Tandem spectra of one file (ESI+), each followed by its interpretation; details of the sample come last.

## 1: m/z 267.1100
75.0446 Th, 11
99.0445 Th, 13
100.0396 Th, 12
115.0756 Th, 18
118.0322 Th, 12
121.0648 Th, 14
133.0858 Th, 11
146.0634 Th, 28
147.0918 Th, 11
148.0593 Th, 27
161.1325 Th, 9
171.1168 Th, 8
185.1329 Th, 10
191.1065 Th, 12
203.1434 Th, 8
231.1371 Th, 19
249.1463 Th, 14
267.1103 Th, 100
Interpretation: C14H16N2NaO2+; most likely C14H16N2O2 as [M+Na]+. No structure assigned. This scan alone may not settle the call. Estimated probability 0.71. RT 3.7 min.
Peak formulas, by exact mass: m/z 267.1103 precursor; m/z 191.1065 C12H15O2+ (loss of C2HN2Na); m/z 171.1168 C13H15+ (loss of CHN2NaO2); m/z 147.0918 C9H11N2+; m/z 121.0648 C8H9O+; m/z 115.0756 C6H11O2+; m/z 100.0396 C4H6NO2+; m/z 99.0445 C5H7O2+; m/z 75.0446 C3H7O2+

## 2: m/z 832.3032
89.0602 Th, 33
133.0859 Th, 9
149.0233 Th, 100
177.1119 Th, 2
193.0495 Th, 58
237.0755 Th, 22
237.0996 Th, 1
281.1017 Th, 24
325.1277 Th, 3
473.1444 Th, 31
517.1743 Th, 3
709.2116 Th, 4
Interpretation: C40H50NO18+; most likely C40H46O18 as [M+NH4]+. No structure assigned. Estimated probability 0.83. RT 3.7 min.
Peak formulas, by exact mass: m/z 473.1444 C24H25O10+; m/z 281.1017 C14H17O6+; m/z 237.0755 C12H13O5+; m/z 193.0495 C10H9O4+; m/z 149.0233 C8H5O3+; m/z 133.0859 C6H13O3+; m/z 89.0602 C4H9O2+
Structure candidates for C40H46O18 [M+NH4]+, most likely first: O=C(OCCOCCO)c1ccc(C(=O)OCCOCCOC(=O)c2ccc(C(=O)OCCOCCOC(=O)c3ccc(C(=O)OCCOCCO)cc3)cc2)cc1, p=0.10; O=C(OCCOCCO)c1ccccc1C(=O)OCCOCCOC(=O)c1ccccc1C(=O)OCCOCCOC(=O)c1ccccc1C(=O)OCCOCCO (in silico), p=0.06; O=C(OCCOCCOCCO)c1ccccc1C(=O)OCCOC(=O)c1ccccc1C(=O)OCCOC(=O)c1ccccc1C(=O)OCCOCCOCCO (in silico), p=0.03; something else, p=0.81

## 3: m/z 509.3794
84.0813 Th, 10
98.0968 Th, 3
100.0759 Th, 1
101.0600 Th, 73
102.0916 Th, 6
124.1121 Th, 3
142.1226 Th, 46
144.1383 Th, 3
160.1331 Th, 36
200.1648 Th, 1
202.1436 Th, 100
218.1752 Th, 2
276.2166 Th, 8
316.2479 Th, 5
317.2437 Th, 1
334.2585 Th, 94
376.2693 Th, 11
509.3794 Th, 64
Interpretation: Fragments with one fitting formula: 160.1331 C8H18NO2+, 142.1226 C8H16NO+, 102.0916 C5H12NO+, 101.0600 C5H9O2+, 84.0813 C5H10N+. Candidate ion formulas, none certain: C25H53N2O8+ (100% of fragment height). RT 3.7 min.

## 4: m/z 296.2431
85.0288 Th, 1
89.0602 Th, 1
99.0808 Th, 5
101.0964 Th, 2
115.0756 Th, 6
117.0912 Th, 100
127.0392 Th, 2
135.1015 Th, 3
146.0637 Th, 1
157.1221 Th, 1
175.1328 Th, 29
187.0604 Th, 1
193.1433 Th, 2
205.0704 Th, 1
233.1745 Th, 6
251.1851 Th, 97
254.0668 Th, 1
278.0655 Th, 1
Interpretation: [M+NH4]+ of C14H30O5; best candidate, uncertain: CCOCC(C)OCC(C)OCC(C)OCC(C)O. Estimated probability 0.62. RT 3.7 min.
Peak formulas, by exact mass: m/z 251.1851 C12H27O5+ (loss of C2H7N); m/z 233.1745 C12H25O4+ (loss of C2H9NO); m/z 117.0912 C6H13O2+; m/z 115.0756 C6H11O2+; m/z 99.0808 C6H11O+
Structure candidates for C14H30O5 [M+NH4]+, most likely first: CCOCC(C)OCC(C)OCC(C)OCC(C)O, p=0.62; 2-[2-[2-(2-ethoxypropoxy)propoxy]propoxy]propan-1-ol, CCOC(C)COC(C)COC(C)COC(C)CO, p=0.06; something else, p=0.32

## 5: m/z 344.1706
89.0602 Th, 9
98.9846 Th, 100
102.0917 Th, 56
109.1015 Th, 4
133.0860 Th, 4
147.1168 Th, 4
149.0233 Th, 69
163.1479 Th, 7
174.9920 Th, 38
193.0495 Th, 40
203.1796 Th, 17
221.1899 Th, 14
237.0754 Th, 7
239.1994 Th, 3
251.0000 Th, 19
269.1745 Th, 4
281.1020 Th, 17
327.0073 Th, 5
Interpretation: Tentative composition C16H26NO7+. RT 3.7 min.

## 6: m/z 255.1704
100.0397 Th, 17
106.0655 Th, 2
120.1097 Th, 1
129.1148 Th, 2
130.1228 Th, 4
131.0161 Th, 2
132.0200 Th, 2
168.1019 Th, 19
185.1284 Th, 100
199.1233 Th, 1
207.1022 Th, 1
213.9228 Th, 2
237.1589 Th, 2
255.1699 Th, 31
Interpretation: Tentative composition C13H23N2O3+. This scan alone may not settle the call. Estimated probability 0.79. RT 3.8 min.
Peak formulas, by exact mass: m/z 255.1699 precursor; m/z 185.1284 C9H17N2O2+ (loss of C4H6O); m/z 168.1019 C9H14NO2+ (loss of C4H9NO); m/z 130.1228 C7H16NO+; m/z 100.0397 C4H6NO2+

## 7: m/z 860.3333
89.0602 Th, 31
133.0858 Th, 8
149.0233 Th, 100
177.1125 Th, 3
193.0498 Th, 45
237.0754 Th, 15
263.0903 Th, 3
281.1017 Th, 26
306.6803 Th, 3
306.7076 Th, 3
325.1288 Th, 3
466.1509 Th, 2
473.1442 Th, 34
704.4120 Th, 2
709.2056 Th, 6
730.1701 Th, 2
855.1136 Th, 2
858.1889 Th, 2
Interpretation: Tentative composition C42H54NO18+. Estimated probability 0.53. RT 3.8 min.
Peak formulas, by exact mass: m/z 473.1442 C24H25O10+; m/z 281.1017 C14H17O6+; m/z 237.0754 C12H13O5+; m/z 193.0498 C10H9O4+; m/z 149.0233 C8H5O3+; m/z 133.0858 C6H13O3+; m/z 89.0602 C4H9O2+

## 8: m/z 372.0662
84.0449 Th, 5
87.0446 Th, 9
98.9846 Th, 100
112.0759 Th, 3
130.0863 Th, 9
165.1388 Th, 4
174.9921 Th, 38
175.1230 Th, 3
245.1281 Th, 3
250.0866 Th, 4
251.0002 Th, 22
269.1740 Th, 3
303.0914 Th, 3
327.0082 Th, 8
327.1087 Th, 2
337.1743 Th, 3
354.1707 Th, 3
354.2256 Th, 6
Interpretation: Fragments with one fitting formula: 130.0863 C6H12NO2+. Candidate ion formulas, none certain: C9H20NNaO11P+ (59% of fragment height). RT 3.8 min.

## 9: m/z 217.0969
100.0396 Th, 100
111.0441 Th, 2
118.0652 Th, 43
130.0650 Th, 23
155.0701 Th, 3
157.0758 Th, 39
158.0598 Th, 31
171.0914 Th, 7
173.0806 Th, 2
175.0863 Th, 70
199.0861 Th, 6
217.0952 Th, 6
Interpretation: [M+H]+ of C12H12N2O2, probably N-Acetyl-beta-oxotryptamine, CC(=O)NCC(=O)c1c[nH]c2ccccc12. Estimated probability 0.70. RT 3.8 min.
Peak formulas, by exact mass: m/z 217.0952 precursor; m/z 199.0861 C12H11N2O+ (loss of H2O); m/z 175.0863 C10H11N2O+ (loss of C2H2O); m/z 171.0914 C11H11N2+ (loss of CH2O2); m/z 158.0598 C10H8NO+ from *CC(=O)c1c[nH]c2ccccc12; m/z 157.0758 C10H9N2+ (loss of C2H4O2); m/z 130.0650 C9H8N+ indolylmethyl (quinolinium); m/z 118.0652 C8H8N+ from *c1c[nH]c2ccccc12; m/z 100.0396 C4H6NO2+ from *C(=O)CNC(C)=O
Structure candidates for C12H12N2O2 [M+H]+, most likely first: N-Acetyl-beta-oxotryptamine, CC(=O)NCC(=O)c1c[nH]c2ccccc12, p=0.70; N-[(1S)-1-(1H-indol-3-yl)-2-oxoethyl]acetamide, CC(=O)NC(C=O)c1c[nH]c2ccccc12, p=0.04; something else, p=0.26

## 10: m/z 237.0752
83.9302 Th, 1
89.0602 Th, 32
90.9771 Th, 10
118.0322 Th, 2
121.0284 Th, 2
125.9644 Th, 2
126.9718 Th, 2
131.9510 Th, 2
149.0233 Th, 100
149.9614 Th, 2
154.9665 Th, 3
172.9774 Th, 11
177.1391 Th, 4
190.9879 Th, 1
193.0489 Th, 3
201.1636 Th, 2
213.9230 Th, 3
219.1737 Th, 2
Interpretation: Tentative composition C12H13O5+. Estimated probability 0.85. RT 3.9 min.
Peak formulas, by exact mass: m/z 149.0233 C8H5O3+ (loss of C4H8O2); m/z 89.0602 C4H9O2+
Structure candidates, most likely first: 2-[2-(2-hydroxyethoxy)ethoxycarbonyl]benzoic acid, O=C(O)c1ccccc1C(=O)OCCOCCO as [M+H-H2O]+, p=0.30; O=C1OCCOCCOC(=O)c2ccccc21 as [M+H]+, p=0.06; bis(2-hydroxyethyl) benzene-1,2-dicarboxylate, O=C(OCCO)c1ccccc1C(=O)OCCO as [M+H-H2O]+, p=0.05; O=C1OCCOCCOC(=O)c2ccc1cc2 as [M+H]+, p=0.04; 2-(2-ethenoxyethoxycarbonyl)benzoic acid, C=COCCOC(=O)c1ccccc1C(=O)O as [M+H]+, p=0.04; something else, p=0.51

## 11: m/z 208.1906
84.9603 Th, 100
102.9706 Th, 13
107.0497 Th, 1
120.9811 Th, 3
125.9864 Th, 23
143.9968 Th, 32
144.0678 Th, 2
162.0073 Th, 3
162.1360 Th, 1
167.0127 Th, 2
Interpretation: Tentative composition C10H26NO3+. This spectrum alone may not be enough to confirm it. Some main peaks are unassigned, so the spectrum may be mixed. RT 3.9 min.

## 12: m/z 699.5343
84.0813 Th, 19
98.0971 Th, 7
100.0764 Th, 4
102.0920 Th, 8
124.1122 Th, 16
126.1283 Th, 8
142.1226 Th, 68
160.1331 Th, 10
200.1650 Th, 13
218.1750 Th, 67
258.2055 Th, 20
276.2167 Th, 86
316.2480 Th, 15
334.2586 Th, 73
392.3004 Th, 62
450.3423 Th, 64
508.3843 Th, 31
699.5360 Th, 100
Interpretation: Fragments with one fitting formula: 160.1331 C8H18NO2+, 142.1226 C8H16NO+, 124.1122 C8H14N+, 84.0813 C5H10N+. Often a marker: 84.0813 (lysine or pipecolate immonium); isomers are possible. RT 3.9 min.

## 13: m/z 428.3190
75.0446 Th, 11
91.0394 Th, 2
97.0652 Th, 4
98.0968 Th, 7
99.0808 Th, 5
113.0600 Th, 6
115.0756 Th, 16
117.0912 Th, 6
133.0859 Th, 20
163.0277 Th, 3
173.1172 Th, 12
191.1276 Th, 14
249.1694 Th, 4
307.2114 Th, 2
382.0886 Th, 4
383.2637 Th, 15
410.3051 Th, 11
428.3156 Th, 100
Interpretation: Fragments with one fitting formula: 173.1172 C9H17O3+, 133.0859 C6H13O3+, 117.0912 C6H13O2+, 115.0756 C6H11O2+, 113.0600 C6H9O2+, 99.0808 C6H11O+, 98.0968 C6H12N+, 97.0652 C6H9O+, 91.0394 C3H7O3+. Often a marker: 133.0859 (polyethylene glycol unit); isomers are possible. RT 4.0 min.

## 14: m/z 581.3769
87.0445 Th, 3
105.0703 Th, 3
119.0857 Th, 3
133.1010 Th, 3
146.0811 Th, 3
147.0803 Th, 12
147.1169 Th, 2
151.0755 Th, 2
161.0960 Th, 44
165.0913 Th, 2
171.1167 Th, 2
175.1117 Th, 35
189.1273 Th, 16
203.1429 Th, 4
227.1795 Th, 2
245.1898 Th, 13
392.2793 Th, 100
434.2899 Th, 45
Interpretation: Candidate ion formulas, none certain: C29H54N2NaO8+ (100% of fragment height). RT 4.0 min.

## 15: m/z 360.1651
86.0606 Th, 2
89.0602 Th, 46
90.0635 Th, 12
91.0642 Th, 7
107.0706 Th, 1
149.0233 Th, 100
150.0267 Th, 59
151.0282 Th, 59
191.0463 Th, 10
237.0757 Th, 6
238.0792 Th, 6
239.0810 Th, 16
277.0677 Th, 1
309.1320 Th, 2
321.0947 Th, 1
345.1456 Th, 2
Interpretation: Tentative composition C16H26NO8+. RT 4.0 min.

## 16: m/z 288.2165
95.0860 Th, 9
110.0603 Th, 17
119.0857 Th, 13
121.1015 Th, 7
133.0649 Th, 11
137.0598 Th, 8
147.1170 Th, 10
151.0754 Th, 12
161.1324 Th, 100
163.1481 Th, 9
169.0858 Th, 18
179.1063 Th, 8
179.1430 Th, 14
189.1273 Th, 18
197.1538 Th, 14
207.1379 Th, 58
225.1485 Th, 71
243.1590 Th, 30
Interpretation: C15H30NO4+; most likely C15H26O4 as [M+NH4]+. No structure assigned. Estimated probability 0.86. RT 4.0 min.
Peak formulas, by exact mass: m/z 243.1590 C13H23O4+ (loss of C2H7N); m/z 225.1485 C13H21O3+ (loss of C2H9NO); m/z 207.1379 C13H19O2+ (loss of C2H11NO2); m/z 197.1538 C12H21O2+ (loss of C3H9NO2); m/z 189.1273 C13H17O+ (loss of C2H13NO3); m/z 179.1430 C12H19O+; m/z 163.1481 C12H19+; m/z 161.1324 C12H17+; m/z 151.0754 C9H11O2+; m/z 147.1170 C11H15+; m/z 137.0598 C8H9O2+; m/z 133.0649 C9H9O+; m/z 121.1015 C9H13+; m/z 119.0857 C9H11+; m/z 95.0860 C7H11+

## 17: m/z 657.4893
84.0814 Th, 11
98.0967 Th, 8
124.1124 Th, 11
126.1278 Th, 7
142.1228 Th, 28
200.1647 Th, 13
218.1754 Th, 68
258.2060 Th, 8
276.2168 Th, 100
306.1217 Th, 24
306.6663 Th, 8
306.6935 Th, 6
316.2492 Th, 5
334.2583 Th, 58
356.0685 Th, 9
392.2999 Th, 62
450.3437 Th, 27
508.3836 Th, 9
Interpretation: Fragments with one fitting formula: 142.1228 C8H16NO+, 126.1278 C8H16N+, 124.1124 C8H14N+, 98.0967 C6H12N+. RT 4.0 min.

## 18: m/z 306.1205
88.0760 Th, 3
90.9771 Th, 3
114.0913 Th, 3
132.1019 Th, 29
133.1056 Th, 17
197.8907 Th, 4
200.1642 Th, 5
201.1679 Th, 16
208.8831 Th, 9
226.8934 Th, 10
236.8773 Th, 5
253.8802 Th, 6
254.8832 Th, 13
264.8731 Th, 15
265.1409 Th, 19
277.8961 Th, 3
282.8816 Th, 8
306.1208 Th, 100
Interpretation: Ion formula C16H17N3NaO2+; adduct and structure open. Another ion of the same compound would help confirm this. RT 4.1 min.

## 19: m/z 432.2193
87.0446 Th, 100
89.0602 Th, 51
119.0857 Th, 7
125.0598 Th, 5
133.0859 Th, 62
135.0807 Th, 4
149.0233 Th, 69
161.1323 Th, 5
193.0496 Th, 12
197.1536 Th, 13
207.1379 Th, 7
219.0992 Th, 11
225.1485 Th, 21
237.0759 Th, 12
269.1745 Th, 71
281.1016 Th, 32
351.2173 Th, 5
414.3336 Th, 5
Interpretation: Fragments with one fitting formula: 161.1323 C12H17+, 133.0859 C6H13O3+, 119.0857 C9H11+, 89.0602 C4H9O2+. Often a marker: 133.0859 (polyethylene glycol unit), 89.0602 (polyethylene glycol unit); isomers are possible. RT 4.1 min.

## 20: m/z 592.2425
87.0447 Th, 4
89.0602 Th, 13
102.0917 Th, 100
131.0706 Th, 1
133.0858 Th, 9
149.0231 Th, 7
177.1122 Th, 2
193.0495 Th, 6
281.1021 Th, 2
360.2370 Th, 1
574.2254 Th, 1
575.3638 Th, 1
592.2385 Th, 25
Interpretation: Fragments with one fitting formula: 133.0858 C6H13O3+, 102.0917 C5H12NO+, 89.0602 C4H9O2+. Candidate ion formulas, none certain: C22H42NO17+ (87% of fragment height); C26H44NO10P2+ (87% of fragment height). RT 4.1 min.

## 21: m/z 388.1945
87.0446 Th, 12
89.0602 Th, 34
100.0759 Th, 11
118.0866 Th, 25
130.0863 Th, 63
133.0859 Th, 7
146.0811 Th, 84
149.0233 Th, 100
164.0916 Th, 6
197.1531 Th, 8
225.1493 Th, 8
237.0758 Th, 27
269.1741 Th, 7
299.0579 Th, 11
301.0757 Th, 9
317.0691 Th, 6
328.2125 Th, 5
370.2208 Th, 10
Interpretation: Fragments with one fitting formula: 164.0916 C6H14NO4+, 146.0811 C6H12NO3+, 133.0859 C6H13O3+, 130.0863 C6H12NO2+, 118.0866 C5H12NO2+, 100.0759 C5H10NO+, 89.0602 C4H9O2+. Often a marker: 89.0602 (polyethylene glycol unit); isomers are possible. RT 4.1 min.

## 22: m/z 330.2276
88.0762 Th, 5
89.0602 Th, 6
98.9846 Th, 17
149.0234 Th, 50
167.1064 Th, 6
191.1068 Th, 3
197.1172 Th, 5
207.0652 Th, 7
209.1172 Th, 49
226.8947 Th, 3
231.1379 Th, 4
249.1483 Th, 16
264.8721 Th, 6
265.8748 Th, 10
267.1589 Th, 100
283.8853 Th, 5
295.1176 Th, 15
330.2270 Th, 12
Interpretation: Tentative composition C17H32NO5+. Estimated probability 0.87. RT 4.1 min.
Peak formulas, by exact mass: m/z 330.2270 precursor; m/z 267.1589 C15H23O4+ (loss of C2H9NO); m/z 249.1483 C15H21O3+ (loss of C2H11NO2); m/z 231.1379 C15H19O2+ (loss of C2H13NO3); m/z 197.1172 C11H17O3+; m/z 167.1064 C10H15O2+; m/z 149.0234 C8H5O3+; m/z 88.0762 C4H10NO+

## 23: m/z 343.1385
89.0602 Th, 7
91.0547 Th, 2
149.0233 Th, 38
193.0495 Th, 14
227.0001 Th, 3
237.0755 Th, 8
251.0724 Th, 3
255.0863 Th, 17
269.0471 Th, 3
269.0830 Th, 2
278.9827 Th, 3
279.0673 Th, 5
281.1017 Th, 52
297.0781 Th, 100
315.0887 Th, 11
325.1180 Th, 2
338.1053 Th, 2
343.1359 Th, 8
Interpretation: Ion formula C16H23O8+; adduct and structure open. Estimated probability 0.99. RT 4.1 min.
Peak formulas, by exact mass: m/z 343.1359 precursor; m/z 281.1017 C14H17O6+ (loss of C2H6O2); m/z 255.0863 C12H15O6+ (loss of C4H8O2); m/z 237.0755 C12H13O5+; m/z 193.0495 C10H9O4+; m/z 149.0233 C8H5O3+; m/z 89.0602 C4H9O2+

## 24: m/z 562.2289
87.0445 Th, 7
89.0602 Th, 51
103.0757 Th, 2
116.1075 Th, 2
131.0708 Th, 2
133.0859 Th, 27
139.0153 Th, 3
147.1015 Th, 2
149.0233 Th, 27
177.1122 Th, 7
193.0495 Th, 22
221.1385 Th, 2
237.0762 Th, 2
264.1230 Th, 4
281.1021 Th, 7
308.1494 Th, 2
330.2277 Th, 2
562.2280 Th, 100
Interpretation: Fragments with one fitting formula: 133.0859 C6H13O3+, 89.0602 C4H9O2+, 87.0445 C4H7O2+. Often a marker: 133.0859 (polyethylene glycol unit), 89.0602 (polyethylene glycol unit); isomers are possible. Candidate ion formulas, none certain: C28H36NO11+ (90% of fragment height). RT 4.1 min.

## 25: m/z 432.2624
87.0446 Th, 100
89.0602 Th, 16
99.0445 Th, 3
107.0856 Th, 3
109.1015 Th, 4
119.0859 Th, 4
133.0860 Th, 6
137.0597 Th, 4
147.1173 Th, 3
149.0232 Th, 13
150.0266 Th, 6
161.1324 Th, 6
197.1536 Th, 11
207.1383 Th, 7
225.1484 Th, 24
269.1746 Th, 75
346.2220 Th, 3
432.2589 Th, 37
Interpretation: Fragments with one fitting formula: 161.1324 C12H17+, 133.0860 C6H13O3+, 89.0602 C4H9O2+, 87.0446 C4H7O2+. Often a marker: 89.0602 (polyethylene glycol unit); isomers are possible. RT 4.2 min.

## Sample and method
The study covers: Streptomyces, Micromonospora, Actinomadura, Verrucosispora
Mass spectrometer: Q Exactive
Preparation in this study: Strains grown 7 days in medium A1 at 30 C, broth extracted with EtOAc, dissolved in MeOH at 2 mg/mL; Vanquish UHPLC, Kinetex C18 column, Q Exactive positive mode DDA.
Run details: material: bacterial culture crude extract; method: Q Exactive, C18, positive mode; strain: PTE-001; medium: medium A1; extract: ethyl acetate; time: 7 days
Title: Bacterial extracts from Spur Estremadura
